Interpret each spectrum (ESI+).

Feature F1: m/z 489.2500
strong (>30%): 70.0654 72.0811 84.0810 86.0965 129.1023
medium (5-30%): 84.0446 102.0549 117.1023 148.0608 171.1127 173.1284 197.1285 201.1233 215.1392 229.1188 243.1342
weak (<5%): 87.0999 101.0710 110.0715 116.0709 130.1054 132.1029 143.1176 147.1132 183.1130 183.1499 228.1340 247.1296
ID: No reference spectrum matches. Formula: undetermined. By mass alone: 173.1284 C8H17N2O2+, 171.1127 C8H15N2O2+, 117.1023 C5H13N2O+, 102.0549 C4H8NO2+, 86.0965 C5H12N+, 84.0810 C5H10N+, 84.0446 C4H6NO+, 72.0811 C4H10N+, 70.0654 C4H8N+. Possible markers: 86.0965 (leucine or isoleucine immonium), 84.0810 (lysine or pipecolate immonium), 70.0654 (proline immonium). tR 111 s.

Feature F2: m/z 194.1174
strong (>30%): 135.0440 [C8H7O2+ (loss of C3H9N)] 194.1176 [C11H16NO2+ precursor]
medium (5-30%): 58.0656 [C3H8N+ (loss of C8H8O2)]
weak (<5%): 107.0491 [C7H7O+ (loss of C4H9NO)] 188.9247
ID: [M]+ of C11H16NO2; best candidate, uncertain: (4-carboxyphenyl)methyl-trimethylazanium, C[N+](C)(C)Cc1ccc(C(=O)O)cc1. tR 112 s.
Chance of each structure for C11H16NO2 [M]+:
  (4-carboxyphenyl)methyl-trimethylazanium, C[N+](C)(C)Cc1ccc(C(=O)O)cc1: 0.58
  (3-carboxyphenyl)methyl-trimethylazanium, C[N+](C)(C)Cc1cccc(C(=O)O)c1: 0.06
  not listed: 0.36

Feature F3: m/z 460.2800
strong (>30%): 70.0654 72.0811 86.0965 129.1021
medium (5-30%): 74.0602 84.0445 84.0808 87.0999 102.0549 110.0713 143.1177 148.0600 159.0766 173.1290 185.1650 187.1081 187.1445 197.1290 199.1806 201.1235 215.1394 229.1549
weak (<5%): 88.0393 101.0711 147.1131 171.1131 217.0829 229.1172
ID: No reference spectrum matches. Ranked ion formulas (unconfirmed): C25H38N3O5+ 0.51. If right, neutral C25H37N3O5, [M+H]+. Under C25H38N3O5+: assigned ions: 229.1549 C11H21N2O3+, 217.0829 C8H13N2O5+, 215.1394 C10H19N2O3+, 201.1235 C9H17N2O3+, 199.1806 C11H23N2O+, 197.1290 C10H17N2O2+, 187.1445 C9H19N2O2+, 187.1081 C8H15N2O3+, 185.1650 C10H21N2O+, 173.1290 C8H17N2O2+, 171.1131 C8H15N2O2+, 159.0766 C6H11N2O3+, 148.0600 C5H10NO4+, 147.1131 C6H15N2O2+, 143.1177 C7H15N2O+, 110.0713 C5H8N3+, 102.0549 C4H8NO2+, 101.0711 C4H9N2O+, 88.0393 C3H6NO2+, 86.0965 C5H12N+, 84.0808 C5H10N+, 84.0445 C4H6NO+, 74.0602 C3H8NO+, 72.0811 C4H10N+, 70.0654 C4H8N+. tR 112 s.

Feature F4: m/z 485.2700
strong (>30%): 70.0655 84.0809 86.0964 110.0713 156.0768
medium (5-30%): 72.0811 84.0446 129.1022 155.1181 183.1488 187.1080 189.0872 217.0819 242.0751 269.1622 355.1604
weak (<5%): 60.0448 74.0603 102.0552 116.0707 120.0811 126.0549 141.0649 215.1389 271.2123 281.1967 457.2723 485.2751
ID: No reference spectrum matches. Ranked ion formulas (unconfirmed): C21H37N6O7+ 0.11. By mass alone: 156.0768 C6H10N3O2+, 155.1181 C8H15N2O+, 110.0713 C5H8N3+, 86.0964 C5H12N+, 84.0809 C5H10N+, 84.0446 C4H6NO+, 72.0811 C4H10N+, 70.0655 C4H8N+. Possible markers: 110.0713 (histidine immonium), 86.0964 (leucine or isoleucine immonium), 84.0809 (lysine or pipecolate immonium). tR 114 s.

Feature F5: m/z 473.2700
strong (>30%): 70.0654 [C4H8N+] 72.0810 [C4H10N+] 86.0965 [C5H12N+]
medium (5-30%): 84.0445 [C4H6NO+] 84.0808 [C5H10N+] 87.0554 [C3H7N2O+] 101.0710 [C4H9N2O+] 110.0710 [C5H8N3+] 120.0810 [C8H10N+] 129.1023 132.0768 [C4H10N3O2+] 136.0756 [C8H10NO+] 143.1180 [C7H15N2O+] 183.1126 [C9H15N2O2+] 187.1076 [C8H15N2O3+] 203.1025 [C8H15N2O4+] 215.1389 [C10H19N2O3+] 226.0842 228.1350 [C10H18N3O3+] 243.1093 [C9H15N4O4+] 246.1447 [C10H20N3O4+]
weak (<5%): 60.0449 [C2H6NO+] 130.0502 [C5H8NO3+] 147.0759 147.1130 [C6H15N2O2+] 186.1245 [C8H16N3O2+] 229.1191 229.1543
ID: Ion C20H37N6O7+, likely [M+H]+ of C20H36N6O7; structure open. Likely class: Polypeptides. This scan alone may not settle the call. tR 114 s.

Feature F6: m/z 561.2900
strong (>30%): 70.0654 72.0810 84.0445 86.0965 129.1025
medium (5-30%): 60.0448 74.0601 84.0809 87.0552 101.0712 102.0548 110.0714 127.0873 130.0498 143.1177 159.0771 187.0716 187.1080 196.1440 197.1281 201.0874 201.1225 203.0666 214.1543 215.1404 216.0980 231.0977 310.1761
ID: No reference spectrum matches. Formula: undetermined. By mass alone: 143.1177 C7H15N2O+, 130.0498 C5H8NO3+, 127.0873 C6H11N2O+, 110.0714 C5H8N3+, 102.0548 C4H8NO2+, 101.0712 C4H9N2O+, 87.0552 C3H7N2O+, 86.0965 C5H12N+, 84.0809 C5H10N+, 84.0445 C4H6NO+, 74.0601 C3H8NO+, 72.0810 C4H10N+, 70.0654 C4H8N+, 60.0448 C2H6NO+. Possible markers: 110.0714 (histidine immonium), 86.0965 (leucine or isoleucine immonium), 84.0445 (glutamate or glutamine fragment). tR 114 s.

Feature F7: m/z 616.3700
strong (>30%): 70.0654 [C4H8N+] 72.0811 [C4H10N+] 84.0809 [C5H10N+] 86.0966 [C5H12N+] 129.1023
medium (5-30%): 84.0447 [C4H6NO+] 101.0711 [C4H9N2O+] 101.1074 [C5H13N2+] 102.0547 [C4H8NO2+] 110.0715 [C5H8N3+] 110.9015 130.0499 [C5H8NO3+] 147.0766 [C5H11N2O3+] 155.0807 [C7H11N2O2+] 155.1177 [C8H15N2O+] 157.0974 [C7H13N2O2+] 183.1487 [C10H19N2O+] 199.1073 [C9H15N2O3+] 214.1550 [C10H20N3O2+] 217.1182 [C9H17N2O4+] 240.0988 258.1071 299.2049 [C9H27N6O5+] 334.1084 596.0414 616.3668 [C27H50N7O9+ precursor]
weak (<5%): 100.1261
ID: Tentative composition C27H50N7O9+. tR 115 s.

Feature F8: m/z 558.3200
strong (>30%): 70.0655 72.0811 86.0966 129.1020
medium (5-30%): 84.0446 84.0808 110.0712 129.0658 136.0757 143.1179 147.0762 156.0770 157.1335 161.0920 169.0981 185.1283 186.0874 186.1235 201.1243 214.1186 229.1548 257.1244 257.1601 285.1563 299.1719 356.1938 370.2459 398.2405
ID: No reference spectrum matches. Formula: undetermined. By mass alone: 161.0920 C6H13N2O3+, 157.1335 C8H17N2O+, 147.0762 C5H11N2O3+, 143.1179 C7H15N2O+, 136.0757 C8H10NO+, 129.0658 C5H9N2O2+, 110.0712 C5H8N3+, 86.0966 C5H12N+, 84.0808 C5H10N+, 84.0446 C4H6NO+, 72.0811 C4H10N+, 70.0655 C4H8N+. Possible markers: 136.0757 (tyrosine immonium), 110.0712 (histidine immonium), 86.0966 (leucine or isoleucine immonium). tR 118 s.

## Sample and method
Species: Mus musculus
Mass spectrometer: Q Exactive
Preparation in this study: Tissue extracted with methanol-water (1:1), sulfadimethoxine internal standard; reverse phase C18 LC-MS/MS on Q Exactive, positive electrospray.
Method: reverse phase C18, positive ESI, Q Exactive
Material: duodenum
Extract: methanol-water (1:1)
Study: ABX 3D Mouse Plates 1-16
Keywords: 3DMouse
Repository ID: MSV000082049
